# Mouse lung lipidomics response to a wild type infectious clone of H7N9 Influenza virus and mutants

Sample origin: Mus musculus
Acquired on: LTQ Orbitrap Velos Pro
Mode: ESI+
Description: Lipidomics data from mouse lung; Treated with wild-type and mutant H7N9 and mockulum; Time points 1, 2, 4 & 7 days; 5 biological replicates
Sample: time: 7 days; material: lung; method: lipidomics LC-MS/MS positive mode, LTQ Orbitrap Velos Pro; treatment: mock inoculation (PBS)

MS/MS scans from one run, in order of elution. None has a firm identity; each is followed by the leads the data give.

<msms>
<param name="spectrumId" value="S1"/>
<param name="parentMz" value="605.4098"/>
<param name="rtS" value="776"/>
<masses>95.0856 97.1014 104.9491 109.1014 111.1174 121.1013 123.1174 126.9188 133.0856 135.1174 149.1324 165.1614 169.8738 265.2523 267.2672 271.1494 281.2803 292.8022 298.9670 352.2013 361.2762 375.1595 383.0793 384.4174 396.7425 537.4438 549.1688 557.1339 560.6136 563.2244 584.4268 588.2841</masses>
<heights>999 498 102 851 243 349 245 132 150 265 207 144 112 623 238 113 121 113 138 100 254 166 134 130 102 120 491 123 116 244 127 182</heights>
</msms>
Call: Fragments with one fitting formula: 149.1324 C11H17+, 135.1174 C10H15+, 123.1174 C9H15+, 121.1013 C9H13+, 111.1174 C8H15+, 109.1014 C8H13+, 97.1014 C7H13+, 95.0856 C7H11+.

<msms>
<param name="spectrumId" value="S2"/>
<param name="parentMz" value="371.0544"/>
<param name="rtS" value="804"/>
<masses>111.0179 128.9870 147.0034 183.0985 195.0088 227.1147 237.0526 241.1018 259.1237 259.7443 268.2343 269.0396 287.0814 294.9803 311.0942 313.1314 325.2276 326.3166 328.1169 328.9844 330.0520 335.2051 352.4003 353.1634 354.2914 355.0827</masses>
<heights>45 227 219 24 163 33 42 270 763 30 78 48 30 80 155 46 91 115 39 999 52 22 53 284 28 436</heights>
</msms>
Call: Reads as metal adduct ion. A better scan would help confirm this. Estimated probability 0.76.

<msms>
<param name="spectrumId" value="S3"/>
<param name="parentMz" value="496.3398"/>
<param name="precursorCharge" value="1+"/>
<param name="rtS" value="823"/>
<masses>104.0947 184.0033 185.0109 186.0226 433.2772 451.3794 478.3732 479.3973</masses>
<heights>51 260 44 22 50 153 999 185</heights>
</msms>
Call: Tentative composition C24H51NO7P+. Much of the strong signal is not assigned to this ion.

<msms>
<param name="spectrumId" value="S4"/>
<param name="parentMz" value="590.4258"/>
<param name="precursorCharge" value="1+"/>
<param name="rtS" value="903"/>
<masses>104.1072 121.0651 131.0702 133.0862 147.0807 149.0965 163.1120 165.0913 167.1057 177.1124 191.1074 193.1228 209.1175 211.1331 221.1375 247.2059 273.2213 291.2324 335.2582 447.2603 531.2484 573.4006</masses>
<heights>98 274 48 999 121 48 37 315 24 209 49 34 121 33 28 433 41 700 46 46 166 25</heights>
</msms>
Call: Tentatively CCCCCCCCCc1ccc(OCCOCCOCCOCCOCCOCCOCCOCCO)cc1 or a related isomer (C31H56O9, [M+NH4]+). Estimated probability 0.52.
Chance of each structure for C31H56O9 [M+NH4]+: CCCCCCCCCc1ccc(OCCOCCOCCOCCOCCOCCOCCOCCO)cc1: 23% | CCCCCCC(C)(C)c1ccc(OCCOCCOCCOCCOCCOCCOCCOCCO)cc1: 8% | CCCCC(CCCC)c1ccc(OCCOCCOCCOCCOCCOCCOCCOCCO)cc1: 4% | CCC(C)CCC(CC)c1ccc(OCCOCCOCCOCCOCCOCCOCCOCCO)cc1: 4% | something else: 61%
Annotated peaks: 121.0651 C8H9O+ | 131.0702 C6H11O3+ | 147.0807 C10H11O+ | 149.0965 C10H13O+ | 165.0913 C10H13O2+ | 191.1074 C12H15O2+ | 209.1175 C12H17O3+ | 247.2059 C17H27O+ | 273.2213 C19H29O+ | 291.2324 C19H31O2+ | 447.2603 C22H39O9+

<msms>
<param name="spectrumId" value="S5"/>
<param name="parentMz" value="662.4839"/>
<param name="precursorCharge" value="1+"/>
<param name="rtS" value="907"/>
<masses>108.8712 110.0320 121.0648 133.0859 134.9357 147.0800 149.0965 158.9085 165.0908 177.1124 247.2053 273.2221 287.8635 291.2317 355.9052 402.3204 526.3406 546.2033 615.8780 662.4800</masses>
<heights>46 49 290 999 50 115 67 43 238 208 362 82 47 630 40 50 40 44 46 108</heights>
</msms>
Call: Ion C35H68NO10+, likely [M+NH4]+ of C35H64O10; structure open. Estimated probability 0.84.
Chance of each structure for C35H64O10 [M+NH4]+: CCCCCCCCCc1ccc(OCCOCCOCCOCCOCCOCCOCCOCCOCCOCC)cc1: 18% | CCCCCCCCCCCc1ccc(OCCOCCOCCOCCOCCOCCOCCOCCOCCO)cc1 (in silico): 4% | something else: 78%
Annotated peaks: 121.0648 C8H9O+ | 147.0800 C10H11O+ | 149.0965 C10H13O+ | 165.0908 C10H13O2+ | 247.2053 C17H27O+ | 273.2221 C19H29O+ | 291.2317 C19H31O2+ | 402.3204 C22H44NO5+ | 662.4800 C35H68NO10+ (precursor)

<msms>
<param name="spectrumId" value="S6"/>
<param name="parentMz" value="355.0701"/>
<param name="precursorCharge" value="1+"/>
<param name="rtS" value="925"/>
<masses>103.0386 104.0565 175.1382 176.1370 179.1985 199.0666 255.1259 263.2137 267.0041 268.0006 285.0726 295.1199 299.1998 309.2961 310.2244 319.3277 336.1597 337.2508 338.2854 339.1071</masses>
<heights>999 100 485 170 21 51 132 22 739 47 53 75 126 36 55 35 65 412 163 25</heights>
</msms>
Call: Reads as siloxane background ion. A better scan would help confirm this. Estimated probability 0.93.

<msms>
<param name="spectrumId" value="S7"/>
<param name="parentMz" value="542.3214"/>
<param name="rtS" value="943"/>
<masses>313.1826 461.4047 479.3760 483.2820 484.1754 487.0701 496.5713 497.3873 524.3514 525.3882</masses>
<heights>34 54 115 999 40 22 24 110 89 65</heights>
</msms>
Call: Ion formula C26H50NNaO7P+; adduct and structure open. A better scan would help confirm this.

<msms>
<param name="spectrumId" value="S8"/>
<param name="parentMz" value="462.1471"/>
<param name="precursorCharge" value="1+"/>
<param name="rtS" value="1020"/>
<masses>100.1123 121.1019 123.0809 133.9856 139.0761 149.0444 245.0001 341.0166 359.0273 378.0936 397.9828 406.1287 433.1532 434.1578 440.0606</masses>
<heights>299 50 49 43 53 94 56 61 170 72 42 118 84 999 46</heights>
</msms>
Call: Fragments with one fitting formula: 139.0761 C8H11O2+, 100.1123 C6H14N+.

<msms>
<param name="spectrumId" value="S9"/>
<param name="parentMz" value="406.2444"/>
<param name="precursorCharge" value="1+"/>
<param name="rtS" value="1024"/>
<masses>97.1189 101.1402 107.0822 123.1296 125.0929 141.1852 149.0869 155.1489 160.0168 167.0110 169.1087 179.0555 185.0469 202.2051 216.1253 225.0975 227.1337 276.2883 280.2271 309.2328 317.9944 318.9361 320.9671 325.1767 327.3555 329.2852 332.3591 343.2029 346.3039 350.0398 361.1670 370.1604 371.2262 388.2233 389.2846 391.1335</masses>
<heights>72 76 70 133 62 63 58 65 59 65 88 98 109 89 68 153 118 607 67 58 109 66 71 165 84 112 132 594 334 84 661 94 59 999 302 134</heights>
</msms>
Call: Fragments with one fitting formula: 169.1087 C7H13N4O+, 107.0822 C3H11N2O2+.

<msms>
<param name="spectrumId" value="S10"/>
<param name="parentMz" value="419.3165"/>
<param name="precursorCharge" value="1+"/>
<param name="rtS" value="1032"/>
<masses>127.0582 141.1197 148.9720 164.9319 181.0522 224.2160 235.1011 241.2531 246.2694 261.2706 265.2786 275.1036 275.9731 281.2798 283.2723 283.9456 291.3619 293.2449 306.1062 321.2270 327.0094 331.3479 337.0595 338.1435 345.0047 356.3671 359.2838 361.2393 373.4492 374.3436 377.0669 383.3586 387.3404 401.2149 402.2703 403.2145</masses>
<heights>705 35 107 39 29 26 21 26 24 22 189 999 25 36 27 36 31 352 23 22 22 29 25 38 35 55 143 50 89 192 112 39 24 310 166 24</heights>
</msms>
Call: Tentative composition C26H43O4+. A better scan would help confirm this. Much of the strong signal is not assigned to this ion.

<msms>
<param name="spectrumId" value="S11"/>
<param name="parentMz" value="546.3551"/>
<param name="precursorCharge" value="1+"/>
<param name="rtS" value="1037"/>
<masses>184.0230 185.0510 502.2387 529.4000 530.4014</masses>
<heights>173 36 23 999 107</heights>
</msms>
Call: Ion formula C28H53NO7P+; adduct and structure open. A better scan would help confirm this. Much of the strong signal is not assigned to this ion.

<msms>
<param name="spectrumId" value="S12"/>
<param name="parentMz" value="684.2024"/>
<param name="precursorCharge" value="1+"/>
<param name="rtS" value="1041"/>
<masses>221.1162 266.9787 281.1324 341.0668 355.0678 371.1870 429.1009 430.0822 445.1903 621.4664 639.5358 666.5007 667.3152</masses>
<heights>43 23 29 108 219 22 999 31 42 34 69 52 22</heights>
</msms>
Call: Reads as siloxane background ion. A better scan would help confirm this. Estimated probability 0.93.

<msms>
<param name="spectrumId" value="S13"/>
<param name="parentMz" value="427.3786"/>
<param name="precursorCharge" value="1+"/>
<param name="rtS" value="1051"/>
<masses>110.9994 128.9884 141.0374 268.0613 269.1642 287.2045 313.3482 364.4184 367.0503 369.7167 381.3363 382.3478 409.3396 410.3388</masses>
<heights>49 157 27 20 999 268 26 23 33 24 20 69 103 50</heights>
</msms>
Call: Ion formula C26H51O4+; adduct and structure open. A better scan would help confirm this. Much of the strong signal is not assigned to this ion.

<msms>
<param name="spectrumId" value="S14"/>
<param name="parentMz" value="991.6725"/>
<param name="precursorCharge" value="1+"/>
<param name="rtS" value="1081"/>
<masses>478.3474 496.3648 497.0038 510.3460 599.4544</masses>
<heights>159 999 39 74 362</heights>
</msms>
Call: Ion formula C48H101N2O14P2+; adduct and structure open. A better scan would help confirm this. Estimated probability 0.97.
Annotated peaks: 478.3474 C35H44N+ | 496.3648 C28H50NO6+ | 599.4544 C34H63O8+

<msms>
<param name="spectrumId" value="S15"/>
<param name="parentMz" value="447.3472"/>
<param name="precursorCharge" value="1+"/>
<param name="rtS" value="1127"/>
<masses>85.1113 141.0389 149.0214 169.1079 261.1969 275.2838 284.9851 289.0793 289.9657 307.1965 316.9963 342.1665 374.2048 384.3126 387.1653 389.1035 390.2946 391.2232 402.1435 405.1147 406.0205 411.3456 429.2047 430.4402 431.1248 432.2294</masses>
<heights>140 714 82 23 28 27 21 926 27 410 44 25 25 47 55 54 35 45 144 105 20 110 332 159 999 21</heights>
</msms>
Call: Tentative composition C28H47O4+. A better scan would help confirm this. Much of the strong signal is not assigned to this ion.

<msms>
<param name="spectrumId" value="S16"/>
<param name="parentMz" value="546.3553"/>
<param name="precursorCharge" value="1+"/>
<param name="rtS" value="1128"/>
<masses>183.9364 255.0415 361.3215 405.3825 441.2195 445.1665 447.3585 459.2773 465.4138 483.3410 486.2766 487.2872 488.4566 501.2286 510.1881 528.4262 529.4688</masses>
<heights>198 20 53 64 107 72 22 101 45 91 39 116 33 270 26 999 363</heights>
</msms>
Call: Ion formula C28H53NO7P+; adduct and structure open. A better scan would help confirm this. Much of the strong signal is not assigned to this ion.
